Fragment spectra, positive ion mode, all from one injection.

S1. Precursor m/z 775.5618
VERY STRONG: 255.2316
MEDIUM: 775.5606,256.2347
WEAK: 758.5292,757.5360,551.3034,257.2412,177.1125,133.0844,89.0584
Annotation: Tentative composition C39H81O14+. What was isolated is the M+2 isotope of that ion. Observed at 6.8 min.

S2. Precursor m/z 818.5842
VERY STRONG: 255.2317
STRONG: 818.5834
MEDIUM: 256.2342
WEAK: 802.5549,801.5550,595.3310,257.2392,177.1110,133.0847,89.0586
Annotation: Likely CCCCCCCCCCCCCC(=O)OCCOCCOCCOCCOCCOCCOCCOCCOCCOCCOCCOCCOCCO or a close isomer (C40H80O15, [M+NH4]+). Class: Fatty Acyls. Observed at 6.8 min.
Peaks:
m/z 89.0586 C4H9O2+
m/z 133.0847 C6H13O3+
m/z 255.2317 C16H31O2+
m/z 801.5550 C40H81O15+ (NH3 lost)
m/z 818.5834 C40H84NO15+ precursor
Ranked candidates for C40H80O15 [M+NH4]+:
CCCCCCCCCCCCCC(=O)OCCOCCOCCOCCOCCOCCOCCOCCOCCOCCOCCOCCOCCO (78%)
none of these (22%)

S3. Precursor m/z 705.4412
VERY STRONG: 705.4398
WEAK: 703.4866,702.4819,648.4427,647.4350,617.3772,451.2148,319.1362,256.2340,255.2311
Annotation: Likely formula C34H66O13 ([M+Na]+, ion C34H66NaO13+). This scan alone may not settle the call. Observed at 6.8 min.
Peaks:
m/z 255.2311 C16H31O2+
m/z 705.4398 C34H66NaO13+ precursor
Ranked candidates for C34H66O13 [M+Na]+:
CCCCCCCCCCCCCC(=O)OCCOCCOCCOCCOCCOCCOCCOCCOCCOCC(=O)O (in silico) (17%)
none of these (83%)

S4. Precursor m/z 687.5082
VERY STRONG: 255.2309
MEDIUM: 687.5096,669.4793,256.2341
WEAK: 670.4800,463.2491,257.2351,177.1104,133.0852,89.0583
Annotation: Tentative composition C35H73O12+. What was isolated is the M+2 isotope of that ion. Observed at 6.8 min.

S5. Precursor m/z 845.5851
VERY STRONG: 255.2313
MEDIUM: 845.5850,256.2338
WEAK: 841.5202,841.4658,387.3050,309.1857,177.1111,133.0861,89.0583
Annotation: Tentatively CCCCCCCCCCCCCC(=O)OCCOCCOCCOCCOCCOCCOCCOCCOCCOCCOCCOCCOCCOCCO or a related isomer (C42H84O16, [M+H]+). Observed at 6.8 min.
Peaks:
m/z 133.0861 C6H13O3+
m/z 177.1111 C8H17O4+
m/z 255.2313 C16H31O2+
m/z 845.5850 C42H85O16+ precursor
Ranked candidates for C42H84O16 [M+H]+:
CCCCCCCCCCCCCC(=O)OCCOCCOCCOCCOCCOCCOCCOCCOCCOCCOCCOCCOCCOCCO (62%)
none of these (38%)

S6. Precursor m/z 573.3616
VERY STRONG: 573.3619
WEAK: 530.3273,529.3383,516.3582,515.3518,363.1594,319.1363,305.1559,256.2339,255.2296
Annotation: Likely formula C28H54O10 ([M+Na]+, ion C28H54NaO10+). Observed at 6.9 min.

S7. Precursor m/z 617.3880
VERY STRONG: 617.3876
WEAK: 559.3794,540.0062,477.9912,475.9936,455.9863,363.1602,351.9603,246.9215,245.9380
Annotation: Tentative composition C30H58NaO11+. This scan alone may not settle the call. Observed at 6.9 min.

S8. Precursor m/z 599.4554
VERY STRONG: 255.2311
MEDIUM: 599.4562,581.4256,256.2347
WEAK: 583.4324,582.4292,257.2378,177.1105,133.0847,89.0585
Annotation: Tentative composition C31H65O10+. What was isolated is the M+2 isotope of that ion. Observed at 6.9 min.

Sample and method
Organism: Homo sapiens
Instrument: maXis impact HD
This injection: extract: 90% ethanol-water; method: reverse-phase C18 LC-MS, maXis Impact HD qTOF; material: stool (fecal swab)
Data set: American Gut Phase 1 - Metabolomics
Keywords: human, stool, fecal, metabolome
